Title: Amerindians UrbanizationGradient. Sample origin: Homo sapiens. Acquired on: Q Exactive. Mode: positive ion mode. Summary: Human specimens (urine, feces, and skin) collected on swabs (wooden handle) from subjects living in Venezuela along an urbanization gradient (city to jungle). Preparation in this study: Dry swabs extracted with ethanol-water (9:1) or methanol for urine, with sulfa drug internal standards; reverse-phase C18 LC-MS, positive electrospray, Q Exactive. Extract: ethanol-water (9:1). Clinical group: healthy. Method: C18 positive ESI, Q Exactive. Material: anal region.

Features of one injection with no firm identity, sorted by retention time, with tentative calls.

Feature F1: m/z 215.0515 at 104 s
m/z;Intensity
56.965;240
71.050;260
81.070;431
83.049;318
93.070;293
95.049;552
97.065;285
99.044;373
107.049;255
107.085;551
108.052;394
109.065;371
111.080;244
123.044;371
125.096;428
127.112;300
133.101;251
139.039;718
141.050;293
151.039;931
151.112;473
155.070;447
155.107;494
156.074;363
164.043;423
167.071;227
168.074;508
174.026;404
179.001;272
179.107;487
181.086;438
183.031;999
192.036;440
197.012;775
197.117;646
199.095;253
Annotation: Best ion formula, uncertain: C7H12NaO6+. This spectrum alone may not be enough to confirm it. Much of the strong signal is not assigned to this ion.

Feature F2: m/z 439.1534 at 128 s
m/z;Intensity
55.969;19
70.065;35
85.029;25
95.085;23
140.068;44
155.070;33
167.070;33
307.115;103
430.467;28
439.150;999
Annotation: By mass alone: 155.070 C8H11O3+, 85.029 C4H5O2+, 70.065 C4H8N+. Possible markers: 70.065 (proline immonium).

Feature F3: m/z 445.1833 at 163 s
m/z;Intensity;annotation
71.049;29;C4H7O+
89.060;43;C4H9O2+
93.070;33;C7H9+
95.049;95;C6H7O+
95.085;37;C7H11+
97.065;30;C6H9O+
99.044;100;C5H7O2+
107.086;33;C8H11+
109.065;53;C7H9O+
111.080;45;C7H11O+
113.059;27;C6H9O2+
121.102;27;
123.044;164;C7H7O2+
123.081;31;
125.060;33;C7H9O2+
125.096;31;
135.080;46;C9H11O+
139.075;28;C8H11O2+
141.090;26;C8H13O2+
147.081;25;C10H11O+
149.096;43;C10H13O+
151.039;36;C8H7O3+
153.091;40;C9H13O2+
163.039;99;C9H7O3+
163.075;26;C10H11O2+
163.111;36;C11H15O+
177.091;45;C11H13O2+
181.049;29;C9H9O4+
183.102;39;C10H15O3+
197.116;28;C9H18NaO3+
205.123;33;C13H17O2+
209.118;29;C12H17O3+
209.961;24;
247.133;32;C15H19O3+
257.069;25;
445.182;999;precursor
Annotation: Ion C22H30NaO8+, likely [M+Na]+ of C22H30O8; structure open. Another ion of the same compound would help confirm this.

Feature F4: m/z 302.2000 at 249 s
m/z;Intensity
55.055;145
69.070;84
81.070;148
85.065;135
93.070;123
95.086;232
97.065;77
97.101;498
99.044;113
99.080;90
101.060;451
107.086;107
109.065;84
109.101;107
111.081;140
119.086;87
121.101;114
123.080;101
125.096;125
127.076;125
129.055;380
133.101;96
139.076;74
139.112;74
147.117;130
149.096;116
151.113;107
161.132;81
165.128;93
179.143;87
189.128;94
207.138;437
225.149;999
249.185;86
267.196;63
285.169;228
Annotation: By mass alone: 151.113 C10H15O+, 111.081 C7H11O+, 109.101 C8H13+, 109.065 C7H9O+, 107.086 C8H11+, 101.060 C5H9O2+, 97.101 C7H13+, 97.065 C6H9O+, 95.086 C7H11+, 93.070 C7H9+, 85.065 C5H9O+, 81.070 C6H9+, 69.070 C5H9+, 55.055 C4H7+.

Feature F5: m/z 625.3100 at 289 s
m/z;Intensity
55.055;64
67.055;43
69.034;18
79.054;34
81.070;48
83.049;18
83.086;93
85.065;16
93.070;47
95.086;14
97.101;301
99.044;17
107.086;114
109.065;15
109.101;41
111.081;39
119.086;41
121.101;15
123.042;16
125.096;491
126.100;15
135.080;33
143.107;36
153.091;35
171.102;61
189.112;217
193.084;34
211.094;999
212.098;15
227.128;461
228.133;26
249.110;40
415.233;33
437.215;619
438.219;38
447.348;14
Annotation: By mass alone: 171.102 C9H15O3+, 107.086 C8H11+, 97.101 C7H13+, 83.086 C6H11+, 55.055 C4H7+.

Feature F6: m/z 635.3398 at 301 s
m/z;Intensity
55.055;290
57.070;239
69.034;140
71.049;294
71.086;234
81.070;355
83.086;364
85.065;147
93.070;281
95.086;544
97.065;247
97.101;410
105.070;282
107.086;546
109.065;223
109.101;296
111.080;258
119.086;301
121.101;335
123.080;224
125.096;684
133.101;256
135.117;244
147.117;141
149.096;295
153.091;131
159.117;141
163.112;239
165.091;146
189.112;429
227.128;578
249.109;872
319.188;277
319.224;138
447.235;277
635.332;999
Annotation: By mass alone: 159.117 C12H15+, 149.096 C10H13O+, 147.117 C11H15+, 135.117 C10H15+, 119.086 C9H11+, 109.101 C8H13+, 107.086 C8H11+, 105.070 C8H9+, 97.101 C7H13+, 95.086 C7H11+, 93.070 C7H9+, 85.065 C5H9O+, 83.086 C6H11+, 81.070 C6H9+, 71.086 C5H11+, 71.049 C4H7O+, 69.034 C4H5O+, 57.070 C4H9+, 55.055 C4H7+. Candidate ion formulas, none certain: C32H52NaO11+ (score 0.21, explains 100%).

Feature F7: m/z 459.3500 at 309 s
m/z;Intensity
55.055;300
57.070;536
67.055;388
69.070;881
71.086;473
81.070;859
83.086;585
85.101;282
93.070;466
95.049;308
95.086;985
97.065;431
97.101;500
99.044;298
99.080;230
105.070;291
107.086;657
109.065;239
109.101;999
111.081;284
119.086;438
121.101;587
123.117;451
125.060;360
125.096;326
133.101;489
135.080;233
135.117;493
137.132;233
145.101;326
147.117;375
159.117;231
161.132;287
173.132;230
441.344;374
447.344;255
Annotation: Candidate ion formulas, none certain: C26H51O4S+ (score 0.65, explains 96%). Top candidate: [M+H]+ of C26H50O4S. If C26H51O4S+: assigned ions: 173.132 C13H17+, 161.132 C12H17+, 159.117 C12H15+, 147.117 C11H15+, 145.101 C11H13+, 137.132 C10H17+, 135.117 C10H15+, 135.080 C9H11O+, 125.060 C7H9O2+, 123.117 C9H15+, 119.086 C9H11+, 111.081 C7H11O+, 109.101 C8H13+, 109.065 C7H9O+, 107.086 C8H11+, 105.070 C8H9+, 99.080 C6H11O+, 99.044 C5H7O2+, 97.101 C7H13+, 97.065 C6H9O+, 95.086 C7H11+, 95.049 C6H7O+, 93.070 C7H9+, 85.101 C6H13+, 83.086 C6H11+, 81.070 C6H9+, 71.086 C5H11+, 69.070 C5H9+, 67.055 C5H7+, 57.070 C4H9+, 55.055 C4H7+.

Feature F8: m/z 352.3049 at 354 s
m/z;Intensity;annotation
55.055;45;C4H7+
57.070;269;C4H9+
67.055;26;
69.070;90;C5H9+
71.086;277;C5H11+
73.065;24;
81.070;124;C6H9+
83.086;109;C6H11+
85.101;283;C6H13+
87.044;164;C4H7O2+
89.060;999;
90.063;18;
93.070;26;
95.086;109;C7H11+
97.065;42;C6H9O+
97.101;78;C7H13+
107.070;77;C4H11O3+
107.086;24;
109.101;104;C8H13+
111.080;18;
111.117;21;
115.076;19;
121.101;76;
123.080;26;
123.117;52;C9H15+
133.086;347;
135.117;27;
137.132;15;
145.101;17;
149.132;27;
151.097;65;C6H15O4+
163.148;16;
177.112;56;
195.123;217;C8H19O5+
312.326;51;
335.279;309;C18H39O5+ (NH3 lost)
Annotation: Tentatively 2-[2-[2-(2-decoxyethoxy)ethoxy]ethoxy]ethanol, CCCCCCCCCCOCCOCCOCCOCCO or a related isomer (C18H38O5, [M+NH4]+).
Chance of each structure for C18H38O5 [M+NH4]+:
- 34% 2-[2-[2-(2-decoxyethoxy)ethoxy]ethoxy]ethanol, CCCCCCCCCCOCCOCCOCCOCCO
- 8% 2-[2-[2-[2-(8-methylnonoxy)ethoxy]ethoxy]ethoxy]ethanol, CC(C)CCCCCCCOCCOCCOCCOCCO
- 58% other

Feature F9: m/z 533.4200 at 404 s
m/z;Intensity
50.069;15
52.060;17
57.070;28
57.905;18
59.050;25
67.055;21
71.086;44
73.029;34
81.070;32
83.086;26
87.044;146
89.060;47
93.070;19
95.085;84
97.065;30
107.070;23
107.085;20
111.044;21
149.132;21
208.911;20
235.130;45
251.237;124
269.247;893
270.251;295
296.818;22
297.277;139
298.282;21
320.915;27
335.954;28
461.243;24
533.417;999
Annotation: By mass alone: 95.085 C7H11+, 89.060 C4H9O2+, 87.044 C4H7O2+.
